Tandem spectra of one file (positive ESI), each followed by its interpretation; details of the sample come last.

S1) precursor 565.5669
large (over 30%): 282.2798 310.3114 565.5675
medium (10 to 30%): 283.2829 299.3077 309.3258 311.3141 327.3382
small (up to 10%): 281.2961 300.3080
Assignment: Likely N-[2-(hexadecanoylamino)ethyl]octadecanamide, CCCCCCCCCCCCCCCCCC(=O)NCCNC(=O)CCCCCCCCCCCCCCC or a close isomer (C36H72N2O2, [M+H]+). Class: Fatty Acyls. Observed at 536 s.
Peak formulas, by exact mass: 281.2961 = C18H37N2+; 282.2798 = C18H36NO+; 299.3077 = C18H39N2O+; 309.3258 = C20H41N2+; 310.3114 = C20H40NO+; 327.3382 = C20H43N2O+; 565.5675 = C36H73N2O2+ precursor
Possible structures for C36H72N2O2 [M+H]+ (probability): N-[2-(hexadecanoylamino)ethyl]octadecanamide, CCCCCCCCCCCCCCCCCC(=O)NCCNC(=O)CCCCCCCCCCCCCCC: 0.73; other: 0.27

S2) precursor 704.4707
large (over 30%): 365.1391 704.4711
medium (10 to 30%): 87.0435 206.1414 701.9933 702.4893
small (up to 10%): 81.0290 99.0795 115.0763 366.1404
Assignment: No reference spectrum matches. Formula: undetermined. Fragments with one fitting formula: 115.0763 C6H11O2+, 87.0435 C4H7O2+. Observed at 537 s.

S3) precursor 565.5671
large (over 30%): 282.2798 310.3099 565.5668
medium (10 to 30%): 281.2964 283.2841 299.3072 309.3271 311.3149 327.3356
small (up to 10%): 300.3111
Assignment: Likely N-[2-(hexadecanoylamino)ethyl]octadecanamide, CCCCCCCCCCCCCCCCCC(=O)NCCNC(=O)CCCCCCCCCCCCCCC or a close isomer (C36H72N2O2, [M+H]+). Class: Fatty Acyls. Observed at 537 s.
Peak formulas, by exact mass: 281.2964 = C18H37N2+; 282.2798 = C18H36NO+; 299.3072 = C18H39N2O+; 309.3271 = C20H41N2+; 310.3099 = C20H40NO+; 327.3356 = C20H43N2O+; 565.5668 = C36H73N2O2+ precursor
Possible structures for C36H72N2O2 [M+H]+ (probability): N-[2-(hexadecanoylamino)ethyl]octadecanamide, CCCCCCCCCCCCCCCCCC(=O)NCCNC(=O)CCCCCCCCCCCCCCC: 0.73; other: 0.27

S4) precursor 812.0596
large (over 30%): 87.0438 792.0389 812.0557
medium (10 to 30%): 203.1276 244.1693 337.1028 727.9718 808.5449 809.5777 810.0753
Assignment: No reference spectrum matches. Formula: undetermined. Fragments with one fitting formula: 87.0438 C4H7O2+. Observed at 540 s.

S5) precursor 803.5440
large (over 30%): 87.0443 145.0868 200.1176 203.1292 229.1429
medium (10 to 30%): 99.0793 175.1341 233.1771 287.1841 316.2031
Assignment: Ion formula probably C48H76NaO8+. A better scan would help confirm this. Observed at 541 s.
Peak formulas, by exact mass: 87.0443 = C4H7O2+; 99.0793 = C6H11O+; 145.0868 = C7H13O3+; 175.1341 = C9H19O3+; 200.1176 = C12H17NaO+•; 203.1292 = C10H19O4+; 229.1429 = C12H21O4+

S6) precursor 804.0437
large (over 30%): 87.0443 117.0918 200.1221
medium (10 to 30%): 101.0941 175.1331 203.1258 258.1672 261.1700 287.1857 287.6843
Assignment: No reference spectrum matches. Formula: undetermined. Fragments with one fitting formula: 117.0918 C6H13O2+, 87.0443 C4H7O2+. Observed at 542 s.

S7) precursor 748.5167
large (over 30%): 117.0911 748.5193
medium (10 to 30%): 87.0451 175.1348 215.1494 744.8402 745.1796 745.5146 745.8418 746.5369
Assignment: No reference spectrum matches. Formula: undetermined. Fragments with one fitting formula: 87.0451 C4H7O2+. Observed at 542 s.

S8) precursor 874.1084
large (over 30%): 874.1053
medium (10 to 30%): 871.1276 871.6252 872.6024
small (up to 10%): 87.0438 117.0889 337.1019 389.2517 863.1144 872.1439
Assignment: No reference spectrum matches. Formula: undetermined. Fragments with one fitting formula: 87.0438 C4H7O2+. Observed at 544 s.

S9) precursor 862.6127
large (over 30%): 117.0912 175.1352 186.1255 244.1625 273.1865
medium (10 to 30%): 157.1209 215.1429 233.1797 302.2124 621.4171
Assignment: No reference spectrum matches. Formula: undetermined. Observed at 544 s.

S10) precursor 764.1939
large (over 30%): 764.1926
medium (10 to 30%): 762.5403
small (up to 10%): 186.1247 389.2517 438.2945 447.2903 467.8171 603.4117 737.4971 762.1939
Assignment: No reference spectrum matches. Formula: undetermined. Observed at 544 s.

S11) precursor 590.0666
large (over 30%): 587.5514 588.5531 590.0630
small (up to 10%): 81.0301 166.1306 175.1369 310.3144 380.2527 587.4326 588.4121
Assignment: Reads as inorganic or metal-containing ion. A better scan would help confirm this. Observed at 547 s.

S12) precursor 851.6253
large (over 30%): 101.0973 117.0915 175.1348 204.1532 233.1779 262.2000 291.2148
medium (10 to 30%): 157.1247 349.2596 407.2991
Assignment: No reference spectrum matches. Formula: undetermined. Fragments with one fitting formula: 101.0973 C6H13O+. Observed at 547 s.

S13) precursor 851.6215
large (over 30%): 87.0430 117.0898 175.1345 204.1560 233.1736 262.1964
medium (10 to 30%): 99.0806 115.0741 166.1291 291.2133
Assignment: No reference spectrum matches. Formula: undetermined. Fragments with one fitting formula: 87.0430 C4H7O2+. Observed at 548 s.

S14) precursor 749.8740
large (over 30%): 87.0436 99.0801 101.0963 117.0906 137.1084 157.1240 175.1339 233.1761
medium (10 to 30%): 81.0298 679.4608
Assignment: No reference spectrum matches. Formula: undetermined. Fragments with one fitting formula: 137.1084 C8H13N2+, 87.0436 C4H7O2+. Observed at 549 s.

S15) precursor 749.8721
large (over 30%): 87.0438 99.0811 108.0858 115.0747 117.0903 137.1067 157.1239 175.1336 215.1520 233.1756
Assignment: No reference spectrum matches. Formula: undetermined. Fragments with one fitting formula: 99.0811 C6H11O+, 87.0438 C4H7O2+. Observed at 550 s.

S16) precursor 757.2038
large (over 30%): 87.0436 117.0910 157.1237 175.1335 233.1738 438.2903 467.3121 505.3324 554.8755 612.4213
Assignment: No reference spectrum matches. Formula: undetermined. Fragments with one fitting formula: 87.0436 C4H7O2+. Observed at 552 s.

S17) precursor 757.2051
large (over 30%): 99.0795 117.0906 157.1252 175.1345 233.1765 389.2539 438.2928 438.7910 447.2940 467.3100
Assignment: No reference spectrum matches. Formula: undetermined. Observed at 552 s.

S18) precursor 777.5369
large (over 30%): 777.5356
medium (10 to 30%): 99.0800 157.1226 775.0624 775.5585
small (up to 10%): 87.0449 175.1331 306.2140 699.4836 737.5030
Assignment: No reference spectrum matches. Formula: undetermined. Fragments with one fitting formula: 87.0449 C4H7O2+. Observed at 554 s.

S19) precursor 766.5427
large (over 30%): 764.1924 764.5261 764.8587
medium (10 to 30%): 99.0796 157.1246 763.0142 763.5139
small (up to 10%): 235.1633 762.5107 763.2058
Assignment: Ion formula probably C43H77NO8P+. A better scan would help confirm this. Much of the strong signal is not assigned to this ion. Observed at 554 s.

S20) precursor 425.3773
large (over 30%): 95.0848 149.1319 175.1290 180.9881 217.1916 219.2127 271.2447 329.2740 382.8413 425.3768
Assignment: Ion formula probably C30H49O+. Much of the strong signal is not assigned to this ion. Observed at 555 s.

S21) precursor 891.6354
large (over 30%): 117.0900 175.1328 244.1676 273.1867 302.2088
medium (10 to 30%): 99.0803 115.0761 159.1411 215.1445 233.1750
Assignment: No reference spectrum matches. Formula: undetermined. Fragments with one fitting formula: 115.0761 C6H11O2+. Observed at 557 s.

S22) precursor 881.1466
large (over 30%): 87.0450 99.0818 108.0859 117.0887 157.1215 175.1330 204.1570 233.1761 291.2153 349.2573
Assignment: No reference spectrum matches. Formula: undetermined. Fragments with one fitting formula: 87.0450 C4H7O2+. Observed at 561 s.

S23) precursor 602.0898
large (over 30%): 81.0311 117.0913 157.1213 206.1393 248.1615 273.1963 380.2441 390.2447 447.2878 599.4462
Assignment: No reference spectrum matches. Formula: undetermined. Observed at 561 s.

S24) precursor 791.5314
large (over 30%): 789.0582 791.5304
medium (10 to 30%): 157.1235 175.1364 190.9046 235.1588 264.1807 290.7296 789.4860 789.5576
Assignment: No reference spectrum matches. Formula: undetermined. Fragments with one fitting formula: 157.1235 C9H17O2+. Observed at 564 s.

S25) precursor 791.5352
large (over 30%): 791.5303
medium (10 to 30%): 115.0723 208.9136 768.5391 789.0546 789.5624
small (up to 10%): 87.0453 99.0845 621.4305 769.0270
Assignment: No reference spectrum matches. Formula: undetermined. Fragments with one fitting formula: 87.0453 C4H7O2+. Observed at 566 s.

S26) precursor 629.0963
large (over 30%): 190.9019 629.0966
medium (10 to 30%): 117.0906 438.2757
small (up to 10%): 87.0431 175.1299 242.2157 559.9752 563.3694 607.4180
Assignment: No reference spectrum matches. Formula: undetermined. Fragments with one fitting formula: 87.0431 C4H7O2+. Observed at 567 s.

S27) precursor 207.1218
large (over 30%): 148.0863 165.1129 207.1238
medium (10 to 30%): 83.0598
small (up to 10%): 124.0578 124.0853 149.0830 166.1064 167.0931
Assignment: C10H15N4O+; most likely C10H14N4O as [M+H]+. No structure assigned. Observed at 572 s.
Peak formulas, by exact mass: 83.0598 = C4H7N2+; 148.0863 = C8H10N3+ (C2H5NO lost); 165.1129 = C8H13N4+ (C2H2O lost); 207.1238 = C10H15N4O+ precursor

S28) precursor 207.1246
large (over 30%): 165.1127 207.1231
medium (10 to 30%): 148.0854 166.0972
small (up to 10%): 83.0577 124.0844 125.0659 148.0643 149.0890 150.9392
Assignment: C10H15N4O+; most likely C10H14N4O as [M+H]+. No structure assigned. A better scan would help confirm this. Observed at 575 s.
Peak formulas, by exact mass: 165.1127 = C8H13N4+ (C2H2O lost); 166.0972 = C8H12N3O+ (C2H3N lost); 207.1231 = C10H15N4O+ precursor

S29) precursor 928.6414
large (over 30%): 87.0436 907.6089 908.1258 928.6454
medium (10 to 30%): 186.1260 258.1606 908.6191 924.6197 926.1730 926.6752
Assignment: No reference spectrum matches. Formula: undetermined. Fragments with one fitting formula: 87.0436 C4H7O2+. Observed at 578 s.

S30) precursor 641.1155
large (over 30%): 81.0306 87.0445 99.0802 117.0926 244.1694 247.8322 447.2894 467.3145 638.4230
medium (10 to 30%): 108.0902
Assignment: Ion formula probably C30H25O16+. A better scan would help confirm this. Much of the strong signal is not assigned to this ion. Observed at 584 s.

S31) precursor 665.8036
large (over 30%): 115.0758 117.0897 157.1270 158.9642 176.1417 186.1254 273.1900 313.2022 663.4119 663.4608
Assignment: Reads as inorganic or metal-containing ion. A better scan would help confirm this. Observed at 593 s.

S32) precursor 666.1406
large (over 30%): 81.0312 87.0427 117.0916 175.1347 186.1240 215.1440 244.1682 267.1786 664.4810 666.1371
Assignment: Reads as inorganic or metal-containing ion. A better scan would help confirm this. Observed at 595 s.

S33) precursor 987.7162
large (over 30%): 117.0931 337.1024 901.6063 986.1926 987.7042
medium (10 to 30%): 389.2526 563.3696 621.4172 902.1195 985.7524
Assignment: Ion formula probably C57H100N2O9P+. Observed at 595 s.

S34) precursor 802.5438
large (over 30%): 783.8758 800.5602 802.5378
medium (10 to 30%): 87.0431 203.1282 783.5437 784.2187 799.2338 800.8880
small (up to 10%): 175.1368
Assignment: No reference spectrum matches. Formula: undetermined. Fragments with one fitting formula: 87.0431 C4H7O2+. Observed at 601 s.

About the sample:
Source: Homo sapiens
Instrument: maXis
Preparation in this study: Fecal extraction by standard SOP; Dionex UHPLC with Kinetex C18 column (50x2.1 mm), water/acetonitrile with 0.1% formic acid gradient, 13 min; Bruker maXis Impact HD qTOF, m/z 80-2000, data-dependent MS/MS.
Material: feces
Project: Danone fermentation study
